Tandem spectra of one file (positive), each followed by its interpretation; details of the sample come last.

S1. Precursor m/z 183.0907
**strong [over 20%]** 115.0528 [C9H7+ (loss of C3H4N2)]	140.0471	168.0671
**weak [up to 20%]** 56.0474	58.0625	70.0648	71.0668	77.0389 [C6H5+]	81.9964	83.0597 [C4H7N2+]	98.0870	108.0853	116.0592	117.0553	120.9991	127.0516	128.0579	129.0672	139.0841	141.0564	142.0512	143.0784	154.0649 [C11H8N+ (loss of CH3N)]	155.0711	167.0577	170.0648	181.0810	183.0890
What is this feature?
Ion C12H11N2+, likely [M+H]+ of C12H10N2; structure open. A better scan would help confirm this. (p = 0.82). Retention time: 1.0 min.
Ranked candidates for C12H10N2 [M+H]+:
  Harman, Cc1nccc2c1[nH]c1ccccc12: 27%
  2-methyl-9H-pyrido[3,4-b]indol-2-ium, Cn1ccc2c3ccccc3nc-2c1: 5%
  Marinoquinoline A, Cc1nc2ccccc2c2cc[nH]c12: 3%
  other: 65%

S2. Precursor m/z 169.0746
**strong [over 20%]** 115.0529 [C9H7+ (loss of C2H2N2)]
**weak [up to 20%]** 55.9374	58.0624	67.0414	79.0263	84.0776	89.0383 [C7H5+ (loss of C4H4N2)]	90.9009	96.0760	103.9108	116.0547	117.0530	128.0470	130.0636	140.0503	141.0544	141.1299	142.0612	167.0609	169.0774 [C11H9N2+ precursor]
Which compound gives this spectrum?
Ion C11H9N2+, likely [M+H]+ of C11H8N2; structure open. A better scan would help confirm this. (p = 0.91). Retention time: 1.0 min.
Ranked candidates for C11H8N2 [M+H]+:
  Norharman, c1ccc2c(c1)[nH]c1cnccc12: 16%
  5-Carboline, c1ccc2c(c1)[nH]c1ccncc12: 6%
  Carboline, c1ccc2c(c1)[nH]c1ncccc12: 3%
  other: 75%

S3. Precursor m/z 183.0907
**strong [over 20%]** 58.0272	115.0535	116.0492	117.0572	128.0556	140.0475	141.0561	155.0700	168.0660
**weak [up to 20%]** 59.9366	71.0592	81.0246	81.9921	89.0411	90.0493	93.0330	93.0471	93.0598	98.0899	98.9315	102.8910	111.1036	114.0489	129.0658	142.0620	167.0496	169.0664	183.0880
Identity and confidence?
Composition C12H11N2+; not identified further. A better scan would help confirm this. Much of the strong signal is not assigned to this ion. Retention time: 1.0 min.

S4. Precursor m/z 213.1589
**strong [over 20%]** 58.0651 [C3H8N+]	70.0659 [C4H8N+]	111.0585	139.0860 [C7H11N2O+ (loss of C4H10O)]
**weak [up to 20%]** 54.0338 [C3H4N+]	55.0212	56.0494 [C3H6N+]	71.0634	72.0439	82.0281	83.0606 [C4H7N2+]	84.0669	96.0464	98.0810	99.0843	104.0558	105.9623	111.0912 [C6H11N2+]	112.0375	112.0597	140.0885	157.0990
Annotation?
Ion C11H21N2O2+, likely [M+H]+ of C11H20N2O2; structure open. (p = 0.84). Retention time: 1.1 min.

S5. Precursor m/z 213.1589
**strong [over 20%]** 56.0505 [C3H6N+]	58.0662 [C3H8N+]	70.0653 [C4H8N+]	83.0618	139.0876 [C7H11N2O+ (loss of C4H10O)]
**weak [up to 20%]** 54.0356	55.0183 [C3H3O+]	57.0591	58.9597	59.0700	60.9867	72.0436 [C3H6NO+]	82.0271 [C4H4NO+]	84.0466	84.0608	96.9322	98.0816	99.0542 [C4H7N2O+]	105.9664	111.0579	111.0926 [C6H11N2+]	112.0490	112.0955	115.0587	117.0596	128.0465	140.0912	151.9268
Identity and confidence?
Ion C11H21N2O2+, likely [M+H]+ of C11H20N2O2; structure open. (p = 0.83). Retention time: 1.1 min.

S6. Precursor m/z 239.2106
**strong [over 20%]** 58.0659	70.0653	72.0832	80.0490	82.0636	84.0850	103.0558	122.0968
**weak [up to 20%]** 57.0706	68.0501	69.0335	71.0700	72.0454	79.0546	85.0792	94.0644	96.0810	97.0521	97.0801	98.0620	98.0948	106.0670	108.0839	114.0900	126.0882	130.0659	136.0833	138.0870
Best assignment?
Low-mass fragments fit 122.0968 C8H12N+, 98.0948 C6H12N+, 96.0810 C6H10N+, 79.0546 C6H7+, 72.0454 C3H6NO+, 70.0653 C4H8N+, 68.0501 C4H6N+, 58.0659 C3H8N+, 57.0706 C4H9+. Possible markers: 70.0653 (proline immonium). Retention time: 1.2 min.

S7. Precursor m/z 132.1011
**strong [over 20%]** 55.9342	56.9426	58.0654 [C3H8N+ (loss of C3H6O2)]
**weak [up to 20%]** 53.9363	57.0591	57.9389	59.0736	63.9988	64.9279	71.9300	72.9382	77.0418	88.9117	91.0516
Identity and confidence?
Ion C6H14NO2+, likely [M+H]+ of C6H13NO2; structure open. Class: Carboxylic acids and derivatives. (p = 0.73). Retention time: 1.2 min.

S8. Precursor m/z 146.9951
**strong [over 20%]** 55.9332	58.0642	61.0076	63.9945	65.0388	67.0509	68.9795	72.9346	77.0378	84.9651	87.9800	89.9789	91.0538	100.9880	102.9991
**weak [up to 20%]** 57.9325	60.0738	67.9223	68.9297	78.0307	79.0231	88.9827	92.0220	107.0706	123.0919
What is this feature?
Reads as inorganic or metal-containing ion. A better scan would help confirm this. (p = 0.73). Retention time: 1.2 min.

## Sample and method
Species named by the depositors: Marine sponges, algae and tunicates
Study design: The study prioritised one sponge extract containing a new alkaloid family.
Sample: material: marine sponge n-BuOH extract; method: UPLC-QTOF MS/MS, Agilent 6545; extract: n-BuOH partition of EtOH extract
Title: Marine Specimens Lab
